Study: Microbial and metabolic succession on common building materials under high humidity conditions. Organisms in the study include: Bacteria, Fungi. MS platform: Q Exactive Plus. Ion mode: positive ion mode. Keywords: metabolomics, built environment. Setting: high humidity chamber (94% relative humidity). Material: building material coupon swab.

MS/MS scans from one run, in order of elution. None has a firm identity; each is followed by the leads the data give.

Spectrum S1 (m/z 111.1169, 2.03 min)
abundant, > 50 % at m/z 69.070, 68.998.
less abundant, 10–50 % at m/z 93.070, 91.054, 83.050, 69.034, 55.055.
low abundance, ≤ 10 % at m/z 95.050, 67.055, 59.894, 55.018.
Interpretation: Tentative composition C8H15+.

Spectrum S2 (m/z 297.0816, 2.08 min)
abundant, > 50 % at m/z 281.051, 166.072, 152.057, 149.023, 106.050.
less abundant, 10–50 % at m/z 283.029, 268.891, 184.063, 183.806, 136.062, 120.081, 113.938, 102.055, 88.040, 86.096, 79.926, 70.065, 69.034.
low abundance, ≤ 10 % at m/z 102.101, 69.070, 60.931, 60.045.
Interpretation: Likely siloxane background ion. This scan alone may not settle the call. Estimated probability 0.93.

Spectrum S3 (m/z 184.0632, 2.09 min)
abundant, > 50 % at m/z 184.063 [precursor], 104.107 [C5H14NO+].
less abundant, 10–50 % at m/z 69.034 [C4H5O+].
low abundance, ≤ 10 % at m/z 147.064, 129.054, 111.044, 99.044 [C5H7O2+], 86.097 [C5H12N+], 85.029 [C4H5O2+], 83.050 [C5H7O+], 70.037, 61.029.
Interpretation: Tentative composition C5H14NO4S+. Estimated probability 0.83.

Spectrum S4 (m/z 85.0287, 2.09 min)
abundant, > 50 % at m/z 85.029 [precursor].
less abundant, 10–50 % at m/z 57.034 [C3H5O+].
low abundance, ≤ 10 % at m/z 72.920, 71.073, 69.034, 67.055, 67.017 [C4H3O+], 57.071, 55.018 [C3H3O+], 51.045.
Interpretation: C4H5O2+; most likely C4H4O2 as [M+H]+. No structure assigned. Estimated probability 0.80.

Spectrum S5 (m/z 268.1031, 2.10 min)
abundant, > 50 % at m/z 137.045 [C5H5N4O+], 136.061 [C5H6N5+ protonated adenine].
less abundant, 10–50 % at m/z 152.056 [C5H6N5O+].
low abundance, ≤ 10 % at m/z 195.101, 98.984.
Interpretation: Likely Adenosine, Nc1ncnc2c1ncn2C1OC(CO)C(O)C1O (C10H13N5O4, [M+H]+). Estimated probability 0.90.
Possible structures for C10H13N5O4 [M+H]+ (probability): Adenosine, Nc1ncnc2c1ncn2C1OC(CO)C(O)C1O: 90%; something else: 10%

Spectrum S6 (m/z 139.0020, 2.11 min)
abundant, > 50 % at m/z 68.998 [C3HO2+].
less abundant, 10–50 % at m/z 121.101, 121.028, 111.008 [C5H3O3+], 93.070, 83.050, 69.070.
low abundance, ≤ 10 % at m/z 139.002 [precursor], 98.984, 97.065, 95.086, 81.070, 79.055, 69.034.
Interpretation: The ion is C6H3O4+. This scan alone may not settle the call. Estimated probability 0.97.
Possible structures for C6H4O5 [M+H-H2O]+ (probability): 4-hydroxy-6-oxopyran-3-carboxylic acid, O=C(O)c1coc(=O)cc1O: 13%; 2-hydroxy-6-oxopyran-4-carboxylic acid, O=C(O)c1cc(O)oc(=O)c1: 8%; 4-hydroxy-6-oxopyran-2-carboxylic acid, O=C(O)c1cc(O)cc(=O)o1: 7%; something else: 72%

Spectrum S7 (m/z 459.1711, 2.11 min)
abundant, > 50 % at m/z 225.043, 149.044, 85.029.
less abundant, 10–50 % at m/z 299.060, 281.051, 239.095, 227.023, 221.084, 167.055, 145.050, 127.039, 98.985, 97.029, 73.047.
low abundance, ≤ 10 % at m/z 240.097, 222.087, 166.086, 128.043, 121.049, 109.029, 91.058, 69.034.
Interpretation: Fragments with one fitting formula: 109.029 C6H5O2+, 97.029 C5H5O2+, 85.029 C4H5O2+, 69.034 C4H5O+.

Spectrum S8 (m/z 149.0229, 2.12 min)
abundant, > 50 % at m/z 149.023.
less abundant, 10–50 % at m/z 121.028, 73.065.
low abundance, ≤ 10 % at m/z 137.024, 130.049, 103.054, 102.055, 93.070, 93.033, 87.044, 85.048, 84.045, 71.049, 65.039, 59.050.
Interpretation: Tentative composition C8H5O3+.

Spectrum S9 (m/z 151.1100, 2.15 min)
abundant, > 50 % at m/z 109.065 [C7H9O+].
less abundant, 10–50 % at m/z 151.111 [precursor], 123.080 [C8H11O+], 89.060, 73.065 [C4H9O+].
low abundance, ≤ 10 % at m/z 135.101, 133.101 [C10H13+], 123.117, 117.091, 110.068, 109.101 [C8H13+], 107.086 [C8H11+], 105.070, 95.086, 95.049, 93.070 [C7H9+], 81.070 [C6H9+], 67.055 [C5H7+], 59.050 [C3H7O+].
Interpretation: C10H15O+; most likely C10H14O as [M+H]+. No structure assigned. Estimated probability 0.79.
Possible structures for C10H14O [M+H]+ (probability): 2-Methyl-5-(prop-1-en-2-yl)cyclohex-3-enone, C=C(C)C1C=CC(C)C(=O)C1: 43%; 1s-(-)-Verbenone, CC1=CC(=O)C2CC1C2(C)C: 9%; Carvone, C=C(C)C1CC=C(C)C(=O)C1: 4%; something else: 44%

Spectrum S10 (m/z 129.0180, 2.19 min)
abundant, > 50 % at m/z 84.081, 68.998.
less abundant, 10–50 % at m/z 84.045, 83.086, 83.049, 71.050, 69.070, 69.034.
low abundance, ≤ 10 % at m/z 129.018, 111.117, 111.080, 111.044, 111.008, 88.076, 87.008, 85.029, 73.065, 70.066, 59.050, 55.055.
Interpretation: Losses from the precursor: C2H4O2 to 68.998. Fragments with one fitting formula: 87.008 C3H3O3+, 69.034 C4H5O+.

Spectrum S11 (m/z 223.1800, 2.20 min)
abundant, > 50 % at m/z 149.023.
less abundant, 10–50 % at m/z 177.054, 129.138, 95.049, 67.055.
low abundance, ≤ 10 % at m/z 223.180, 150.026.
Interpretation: The ion is C13H23N2O+. This scan alone may not settle the call. Much of the strong signal is not assigned to this ion.

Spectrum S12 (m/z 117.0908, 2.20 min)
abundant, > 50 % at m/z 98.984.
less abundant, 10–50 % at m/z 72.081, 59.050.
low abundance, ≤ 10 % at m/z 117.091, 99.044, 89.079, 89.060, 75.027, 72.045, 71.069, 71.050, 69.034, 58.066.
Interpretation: Tentative composition C6H13O2+. Much of the strong signal is not assigned to this ion.

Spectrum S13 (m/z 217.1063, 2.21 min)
abundant, > 50 % at m/z 173.080 [C8H13O4+], 155.070 [C8H11O3+], 111.117 [C8H15+], 69.070 [C5H9+].
less abundant, 10–50 % at m/z 217.106 [precursor], 188.924, 171.077, 170.914, 129.069, 129.055 [C6H9O3+], 115.050, 111.044 [C6H7O2+], 101.060 [C5H9O2+], 98.984, 89.060 [C4H9O2+], 83.050 [C5H7O+].
low abundance, ≤ 10 % at m/z 199.097 [C10H15O4+], 198.908, 119.086 [C9H11+], 85.029 [C4H5O2+], 83.086 [C6H11+], 55.055 [C4H7+].
Interpretation: C10H17O5+; most likely C10H16O5 as [M+H]+. No structure assigned. Estimated probability 0.85.
Possible structures (probability): Lactone G (AA-DEG), O=C1CCCCC(=O)OCCOCCO1 as [M+H]+: 30%; bis(2-hydroxyethyl) hexanedioate, O=C(CCCCC(=O)OCCO)OCCO as [M+H-H2O]+: 10%; 6-[2-(2-hydroxyethoxy)ethoxy]-6-oxohexanoic acid, O=C(O)CCCCC(=O)OCCOCCO as [M+H-H2O]+: 3%; something else: 57%

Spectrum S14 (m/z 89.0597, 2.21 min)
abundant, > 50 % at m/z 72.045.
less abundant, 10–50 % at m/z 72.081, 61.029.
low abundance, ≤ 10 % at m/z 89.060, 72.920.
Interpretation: The ion is C4H9O2+. This scan alone may not settle the call. Much of the strong signal is not assigned to this ion.

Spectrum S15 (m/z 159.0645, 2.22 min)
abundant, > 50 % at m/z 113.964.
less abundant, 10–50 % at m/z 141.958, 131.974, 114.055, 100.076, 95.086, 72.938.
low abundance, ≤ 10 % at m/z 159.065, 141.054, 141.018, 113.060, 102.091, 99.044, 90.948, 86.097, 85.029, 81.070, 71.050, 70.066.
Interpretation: Likely inorganic or metal-containing ion. Estimated probability 0.80.
